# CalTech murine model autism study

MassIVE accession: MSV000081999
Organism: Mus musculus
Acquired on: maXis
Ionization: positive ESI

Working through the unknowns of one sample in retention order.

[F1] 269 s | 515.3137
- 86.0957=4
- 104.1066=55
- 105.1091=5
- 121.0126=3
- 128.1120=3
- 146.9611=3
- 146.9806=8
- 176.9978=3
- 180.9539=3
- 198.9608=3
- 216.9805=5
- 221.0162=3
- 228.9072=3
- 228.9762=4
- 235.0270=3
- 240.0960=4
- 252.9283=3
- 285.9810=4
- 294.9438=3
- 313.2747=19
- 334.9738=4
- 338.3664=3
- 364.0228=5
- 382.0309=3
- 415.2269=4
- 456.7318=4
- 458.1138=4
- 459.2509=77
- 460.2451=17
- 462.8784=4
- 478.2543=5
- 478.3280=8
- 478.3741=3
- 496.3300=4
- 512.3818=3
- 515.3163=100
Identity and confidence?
Ion formula probably C26H47N2O6S+. This ion alone may not settle the call. Estimated probability 0.61.
Annotated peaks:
  515.3163: C26H47N2O6S+ precursor
  459.2509: C22H39N2O6S+ (C4H8 lost)
  313.2747: C19H37O3+
  216.9805: C7H5O6S+
  121.0126: C3H5O5+
  104.1066: C5H14NO+
  86.0957: C5H12N+

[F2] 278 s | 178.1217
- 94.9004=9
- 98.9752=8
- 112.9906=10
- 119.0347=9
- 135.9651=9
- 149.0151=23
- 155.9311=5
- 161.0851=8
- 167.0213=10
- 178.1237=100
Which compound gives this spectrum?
Ion formula probably C11H16NO+. A better scan would help confirm this.

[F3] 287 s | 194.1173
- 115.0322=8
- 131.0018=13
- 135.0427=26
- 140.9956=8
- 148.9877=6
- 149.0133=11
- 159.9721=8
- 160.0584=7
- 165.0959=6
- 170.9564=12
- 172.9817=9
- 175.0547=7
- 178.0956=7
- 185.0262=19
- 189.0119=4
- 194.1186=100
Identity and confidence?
Ion formula probably C11H16NO2+.

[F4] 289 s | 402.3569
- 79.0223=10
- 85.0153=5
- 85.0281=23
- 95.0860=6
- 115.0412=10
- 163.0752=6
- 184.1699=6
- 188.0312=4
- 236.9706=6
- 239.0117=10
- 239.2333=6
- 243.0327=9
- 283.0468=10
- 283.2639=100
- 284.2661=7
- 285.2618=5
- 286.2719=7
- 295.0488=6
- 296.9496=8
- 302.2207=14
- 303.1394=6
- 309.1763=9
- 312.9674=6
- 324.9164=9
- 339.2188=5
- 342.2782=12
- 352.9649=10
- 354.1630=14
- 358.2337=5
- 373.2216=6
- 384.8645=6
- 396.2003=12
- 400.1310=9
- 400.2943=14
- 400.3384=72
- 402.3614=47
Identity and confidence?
Ion formula probably C23H48NO4+.

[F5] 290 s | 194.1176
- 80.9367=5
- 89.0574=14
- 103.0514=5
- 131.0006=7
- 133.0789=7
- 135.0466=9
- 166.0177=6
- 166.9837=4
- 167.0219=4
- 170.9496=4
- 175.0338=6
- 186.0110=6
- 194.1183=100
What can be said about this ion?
Ion formula probably C11H16NO2+. A better scan would help confirm this.

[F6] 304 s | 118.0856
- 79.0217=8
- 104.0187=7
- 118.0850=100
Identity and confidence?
Ion formula probably C5H12NO2+. A better scan would help confirm this.

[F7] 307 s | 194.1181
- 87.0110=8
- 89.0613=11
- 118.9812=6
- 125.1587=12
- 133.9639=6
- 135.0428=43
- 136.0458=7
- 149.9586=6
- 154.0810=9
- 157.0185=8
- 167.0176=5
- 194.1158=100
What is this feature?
Ion C11H16NO2+, likely [M+H]+ of C11H15NO2; structure open.

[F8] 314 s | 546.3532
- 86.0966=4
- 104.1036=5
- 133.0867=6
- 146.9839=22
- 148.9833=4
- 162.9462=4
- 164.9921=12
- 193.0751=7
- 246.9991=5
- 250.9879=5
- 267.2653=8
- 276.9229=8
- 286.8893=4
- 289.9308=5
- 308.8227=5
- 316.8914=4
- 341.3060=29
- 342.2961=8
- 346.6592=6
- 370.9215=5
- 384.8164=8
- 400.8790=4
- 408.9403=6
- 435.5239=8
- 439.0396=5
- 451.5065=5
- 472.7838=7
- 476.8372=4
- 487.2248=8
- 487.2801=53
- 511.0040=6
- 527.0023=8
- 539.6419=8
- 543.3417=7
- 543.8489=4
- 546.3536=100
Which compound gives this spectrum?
A weak lead: LPC 18:0 or its isomer PC O-18:0, C26H54NO7P, [M+Na]+. Estimated probability 0.56.
Annotated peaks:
  546.3536: C26H54NNaO7P+ precursor
  487.2801: C23H45NaO7P+ (C3H9N lost)
  341.3060: C21H41O3+
  164.9921: C2H7NaO5P+
  146.9839: C4H4O4P+
  86.0966: C5H12N+

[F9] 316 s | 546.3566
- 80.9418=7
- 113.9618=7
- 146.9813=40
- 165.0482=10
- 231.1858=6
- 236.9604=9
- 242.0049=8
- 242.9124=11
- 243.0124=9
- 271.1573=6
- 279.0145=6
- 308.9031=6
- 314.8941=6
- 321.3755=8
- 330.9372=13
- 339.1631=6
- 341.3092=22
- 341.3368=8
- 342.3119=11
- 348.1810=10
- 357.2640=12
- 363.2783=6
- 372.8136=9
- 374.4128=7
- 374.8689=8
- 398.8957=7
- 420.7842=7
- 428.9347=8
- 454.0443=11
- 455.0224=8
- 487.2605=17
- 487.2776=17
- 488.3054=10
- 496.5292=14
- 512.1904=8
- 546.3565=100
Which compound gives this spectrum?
Ion formula C26H54NNaO7P+; adduct and structure open. A better scan would help confirm this.

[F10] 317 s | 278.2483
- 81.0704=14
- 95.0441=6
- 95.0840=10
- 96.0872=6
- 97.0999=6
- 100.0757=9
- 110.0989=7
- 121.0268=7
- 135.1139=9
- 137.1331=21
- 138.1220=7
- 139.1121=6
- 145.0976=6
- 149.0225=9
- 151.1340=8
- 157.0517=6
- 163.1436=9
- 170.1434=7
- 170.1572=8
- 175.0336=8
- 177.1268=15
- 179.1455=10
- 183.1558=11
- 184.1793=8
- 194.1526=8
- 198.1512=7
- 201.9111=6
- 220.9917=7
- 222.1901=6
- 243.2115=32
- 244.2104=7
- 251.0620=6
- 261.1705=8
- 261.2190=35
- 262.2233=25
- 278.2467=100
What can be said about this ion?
A weak lead: FA 18:3 amide, C18H31NO, [M+H]+.

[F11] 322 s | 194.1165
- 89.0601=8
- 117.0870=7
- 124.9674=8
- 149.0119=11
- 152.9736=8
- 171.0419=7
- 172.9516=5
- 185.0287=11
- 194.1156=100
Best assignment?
Ion formula probably C11H16NO2+. A better scan would help confirm this.

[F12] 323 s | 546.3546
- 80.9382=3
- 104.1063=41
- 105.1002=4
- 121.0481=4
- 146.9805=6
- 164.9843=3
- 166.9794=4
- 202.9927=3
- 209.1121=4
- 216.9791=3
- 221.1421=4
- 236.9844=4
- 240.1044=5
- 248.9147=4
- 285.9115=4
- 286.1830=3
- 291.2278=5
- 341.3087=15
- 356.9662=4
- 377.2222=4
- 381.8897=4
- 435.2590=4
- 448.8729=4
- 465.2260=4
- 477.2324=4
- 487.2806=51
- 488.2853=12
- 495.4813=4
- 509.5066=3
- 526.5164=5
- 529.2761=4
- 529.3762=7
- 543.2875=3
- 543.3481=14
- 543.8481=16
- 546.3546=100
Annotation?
Probably LPC 18:0, C26H54NO7P, as [M+Na]+. Estimated probability 0.89.
Annotated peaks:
  546.3546: C26H54NNaO7P+ precursor
  487.2806: C23H45NaO7P+ (C3H9N lost)
  291.2278: C17H32NaO2+
  146.9805: C2H5NaO4P+
  121.0481: C4H9O4+
  104.1063: C5H14NO+

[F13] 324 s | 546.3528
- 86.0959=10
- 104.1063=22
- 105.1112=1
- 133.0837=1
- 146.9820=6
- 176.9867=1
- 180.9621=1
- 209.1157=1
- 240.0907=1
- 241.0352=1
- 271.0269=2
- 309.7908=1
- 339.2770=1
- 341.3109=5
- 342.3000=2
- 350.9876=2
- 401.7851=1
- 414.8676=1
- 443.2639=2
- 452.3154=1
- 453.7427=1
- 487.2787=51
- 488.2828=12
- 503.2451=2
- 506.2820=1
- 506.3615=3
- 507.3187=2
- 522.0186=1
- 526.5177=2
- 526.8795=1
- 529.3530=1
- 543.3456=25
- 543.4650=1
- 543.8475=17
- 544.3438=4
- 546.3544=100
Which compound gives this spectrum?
Probably LPC 18:0, C26H54NO7P, as [M+Na]+. Estimated probability 0.84.
Annotated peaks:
  546.3544: C26H54NNaO7P+ precursor
  506.3615: C26H53NO6P+ (HNaO lost)
  487.2787: C23H45NaO7P+ (C3H9N lost)
  342.3000: C20H40NO3+
  146.9820: C2H5NaO4P+
  104.1063: C5H14NO+
  86.0959: C5H12N+

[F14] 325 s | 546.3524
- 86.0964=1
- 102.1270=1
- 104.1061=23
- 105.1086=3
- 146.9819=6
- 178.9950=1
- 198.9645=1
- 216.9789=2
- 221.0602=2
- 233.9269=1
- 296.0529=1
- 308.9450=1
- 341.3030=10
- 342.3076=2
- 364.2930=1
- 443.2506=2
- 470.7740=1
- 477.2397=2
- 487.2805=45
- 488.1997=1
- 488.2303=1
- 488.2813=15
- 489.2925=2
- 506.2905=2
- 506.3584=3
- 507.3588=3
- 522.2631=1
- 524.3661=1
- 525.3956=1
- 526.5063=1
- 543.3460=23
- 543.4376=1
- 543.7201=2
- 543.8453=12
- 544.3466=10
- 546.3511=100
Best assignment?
Probably LPC 18:0, C26H54NO7P, as [M+Na]+. Estimated probability 0.84.
Annotated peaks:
  489.2925: C23H47NaO7P+ (C3H7N lost)
  487.2805: C23H45NaO7P+ (C3H9N lost)
  341.3030: C21H41O3+
  146.9819: C2H5NaO4P+
  104.1061: C5H14NO+

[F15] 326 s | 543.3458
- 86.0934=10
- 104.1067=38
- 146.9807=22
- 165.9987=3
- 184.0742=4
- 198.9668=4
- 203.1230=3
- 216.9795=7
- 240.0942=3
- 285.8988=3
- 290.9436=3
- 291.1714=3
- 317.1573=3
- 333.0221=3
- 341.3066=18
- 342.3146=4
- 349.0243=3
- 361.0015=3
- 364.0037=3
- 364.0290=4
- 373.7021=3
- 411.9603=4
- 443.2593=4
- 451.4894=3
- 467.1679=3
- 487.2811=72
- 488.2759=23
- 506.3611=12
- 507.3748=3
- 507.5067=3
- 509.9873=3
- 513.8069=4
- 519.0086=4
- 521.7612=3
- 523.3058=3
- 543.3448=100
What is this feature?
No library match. No formula scored well. Mass differences fit C4H8 to 487.2811.

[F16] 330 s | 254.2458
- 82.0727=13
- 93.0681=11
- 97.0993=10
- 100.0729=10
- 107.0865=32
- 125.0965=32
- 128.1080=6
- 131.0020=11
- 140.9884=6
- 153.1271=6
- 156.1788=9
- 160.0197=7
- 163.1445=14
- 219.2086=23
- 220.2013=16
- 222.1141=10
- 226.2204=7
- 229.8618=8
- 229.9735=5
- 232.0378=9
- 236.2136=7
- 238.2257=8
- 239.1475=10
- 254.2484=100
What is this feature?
Ion formula C16H32NO+; adduct and structure open. A better scan would help confirm this.
